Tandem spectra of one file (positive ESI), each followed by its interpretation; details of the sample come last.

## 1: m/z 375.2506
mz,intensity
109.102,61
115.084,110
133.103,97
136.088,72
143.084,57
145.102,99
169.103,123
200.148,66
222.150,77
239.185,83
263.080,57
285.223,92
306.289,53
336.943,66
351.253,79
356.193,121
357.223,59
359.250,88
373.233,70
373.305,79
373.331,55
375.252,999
Ion formula C21H36NaO4+; adduct and structure open. This ion alone may not settle the call. Retention time: 8.6 min.

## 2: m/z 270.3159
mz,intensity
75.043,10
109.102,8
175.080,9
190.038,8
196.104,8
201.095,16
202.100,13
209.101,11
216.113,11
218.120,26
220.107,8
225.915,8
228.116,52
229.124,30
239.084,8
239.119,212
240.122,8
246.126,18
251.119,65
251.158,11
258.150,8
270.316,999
Tentative composition C18H40N+. A better scan would help confirm this. Retention time: 8.6 min.

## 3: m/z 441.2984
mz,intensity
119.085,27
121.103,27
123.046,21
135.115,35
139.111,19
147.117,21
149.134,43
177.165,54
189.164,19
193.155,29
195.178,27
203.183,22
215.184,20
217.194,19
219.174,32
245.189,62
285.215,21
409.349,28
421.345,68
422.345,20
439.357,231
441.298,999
Tentative composition C21H46O7P+. A better scan would help confirm this. Retention time: 8.9 min.

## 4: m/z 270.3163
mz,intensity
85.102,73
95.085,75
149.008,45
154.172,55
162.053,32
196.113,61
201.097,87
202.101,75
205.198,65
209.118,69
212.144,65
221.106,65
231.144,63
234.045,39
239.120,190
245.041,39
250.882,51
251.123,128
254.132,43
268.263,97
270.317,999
Tentative composition C18H40N+. A better scan would help confirm this. Retention time: 8.9 min.

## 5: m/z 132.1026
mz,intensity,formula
86.097,999,C5H12N+ (loss of CH2O2)
87.100,75,
90.904,98,
109.022,143,
114.058,87,
132.101,607,C6H14NO2+ (precursor)
Tentatively Leucine, CC(C)CC(N)C(=O)O or a related isomer (C6H13NO2, [M+H]+). Likely class: Carboxylic acids and derivatives. Confidence 0.64. Retention time: 8.8 min.
Chance of each structure for C6H13NO2 [M+H]+: 0.64 Leucine, CC(C)CC(N)C(=O)O | 0.05 Isoleucine, CCC(C)C(N)C(=O)O | 0.31 other

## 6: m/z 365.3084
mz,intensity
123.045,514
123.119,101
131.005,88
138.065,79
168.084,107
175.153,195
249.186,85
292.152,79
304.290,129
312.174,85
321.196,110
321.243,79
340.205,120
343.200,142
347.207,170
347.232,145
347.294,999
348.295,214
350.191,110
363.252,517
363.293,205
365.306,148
Ion formula C23H41O3+; adduct and structure open. A better scan would help confirm this. Retention time: 8.6 min.

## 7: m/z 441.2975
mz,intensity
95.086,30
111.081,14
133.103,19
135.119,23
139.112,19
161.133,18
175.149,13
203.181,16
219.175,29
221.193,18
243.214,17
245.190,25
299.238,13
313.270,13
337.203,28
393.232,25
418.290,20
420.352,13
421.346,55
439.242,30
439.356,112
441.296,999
Tentative composition C21H46O7P+. A better scan would help confirm this. Retention time: 8.9 min.

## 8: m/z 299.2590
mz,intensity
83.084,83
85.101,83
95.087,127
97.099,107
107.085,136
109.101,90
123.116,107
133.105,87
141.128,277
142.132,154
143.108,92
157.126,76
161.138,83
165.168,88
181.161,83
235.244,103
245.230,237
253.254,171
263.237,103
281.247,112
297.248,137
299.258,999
Ion formula C18H35O3+; adduct and structure open. Retention time: 8.7 min.

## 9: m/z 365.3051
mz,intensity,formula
79.054,21,
99.122,25,
122.073,22,
122.980,25,
123.045,999,C7H7O2+
124.045,25,
137.061,72,C8H9O2+
141.137,26,
155.015,23,
169.053,22,
170.045,26,
277.210,26,
293.235,26,
319.147,22,
319.238,46,
345.243,30,
347.256,29,
347.295,411,C23H39O2+ (loss of H2O)
348.297,103,
349.305,45,
356.230,24,
365.308,471,C23H41O3+ (precursor)
C23H41O3+; most likely C23H40O3 as [M+H]+. No structure assigned. A better scan would help confirm this. Confidence 0.72. Retention time: 8.7 min.
Chance of each structure for C23H40O3 [M+H]+: 0.04 Isomahubannolide-23, C=C1OC(=O)C(=CCCCCCCCCCCCCCCCCC)C1O | 0.03 Hansfordiol A, CC(O)CCCCCCCCCCCCCCCc1cc(O)cc(O)c1 | 0.03 5-[(2R)-2-hydroxyheptadecyl]benzene-1,3-diol, CCCCCCCCCCCCCCCC(O)Cc1cc(O)cc(O)c1 | 0.90 other

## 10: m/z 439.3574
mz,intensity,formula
95.085,81,C7H11+
111.082,82,C7H11O+
123.043,123,C7H7O2+
135.117,145,C10H15+
163.075,111,C10H11O2+
173.134,87,C13H17+
177.165,124,C13H21+
193.156,85,
203.182,85,C15H23+
207.174,87,C14H23O+
219.175,176,C15H23O+
227.179,131,C17H23+
231.170,107,
245.190,266,C17H25O+
273.219,125,
285.224,86,C20H29O+
401.341,242,C27H45O2+ (loss of C3H2)
409.347,112,C29H45O+ (loss of CH2O)
419.352,499,
420.354,127,
421.346,207,C30H45O+ (loss of H2O)
439.359,999,C30H47O2+ (precursor)
Ion formula C30H47O2+; adduct and structure open. A better scan would help confirm this. Confidence 0.95. Retention time: 8.9 min.

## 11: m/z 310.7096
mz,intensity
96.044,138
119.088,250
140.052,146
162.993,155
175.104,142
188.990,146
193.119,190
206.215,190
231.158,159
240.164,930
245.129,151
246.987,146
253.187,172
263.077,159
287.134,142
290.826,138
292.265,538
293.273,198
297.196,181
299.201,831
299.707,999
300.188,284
Unassigned. Retention time: 8.6 min.

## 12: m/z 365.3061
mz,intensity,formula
88.115,130,
123.044,999,C7H7O2+
124.046,116,
124.122,53,
137.060,100,C8H9O2+
149.022,89,
158.999,67,
167.034,147,
183.027,63,
223.093,187,
236.152,54,
239.093,141,
242.046,71,
286.239,56,
307.164,58,
347.293,575,C23H39O2+ (loss of H2O)
348.303,160,
349.327,65,
363.196,74,
363.237,92,
363.282,102,
365.307,741,C23H41O3+ (precursor)
Tentative composition C23H41O3+. Confidence 0.59. Retention time: 8.8 min.

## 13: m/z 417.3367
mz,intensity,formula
88.113,55,
117.083,45,
118.083,90,
129.069,46,C10H9+
133.105,53,
137.061,999,C8H9O2+
138.066,79,
153.133,57,
163.078,78,
177.099,109,
191.106,136,C12H15O2+
231.045,43,
260.175,46,
261.182,53,
287.204,48,C19H27O2+
350.183,51,
369.285,52,
372.353,48,
399.323,185,C27H43O2+ (loss of H2O)
415.294,123,
415.330,50,
417.338,417,C27H45O3+ (precursor)
Tentative composition C27H45O3+. Confidence 0.84. Retention time: 8.8 min.

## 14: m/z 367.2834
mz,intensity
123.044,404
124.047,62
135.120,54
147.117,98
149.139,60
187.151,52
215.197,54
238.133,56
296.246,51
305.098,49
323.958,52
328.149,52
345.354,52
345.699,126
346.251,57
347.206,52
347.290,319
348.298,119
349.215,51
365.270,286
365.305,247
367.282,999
Tentative composition C20H40NaO4+. This ion alone may not settle the call. Retention time: 8.8 min.

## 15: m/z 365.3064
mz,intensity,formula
121.096,55,
123.045,999,C7H7O2+
124.049,95,
125.053,61,
134.178,53,
136.936,50,
137.994,51,
145.015,50,
179.034,50,
193.060,61,
239.089,141,
267.192,77,
289.166,53,
295.164,123,
307.162,62,
308.305,59,
339.221,51,
340.352,83,
347.292,226,
348.297,62,
363.304,140,
365.307,459,C23H41O3+ (precursor)
C23H41O3+; most likely C23H40O3 as [M+H]+. No structure assigned. A better scan would help confirm this. Confidence 0.92. Retention time: 8.8 min.

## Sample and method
Organism: Mus musculus
Instrument: maXis
Preparation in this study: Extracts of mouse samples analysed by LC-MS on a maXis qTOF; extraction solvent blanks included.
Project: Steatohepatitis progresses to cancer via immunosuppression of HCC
Keywords: HCC, NAFLD, NASH
MassIVE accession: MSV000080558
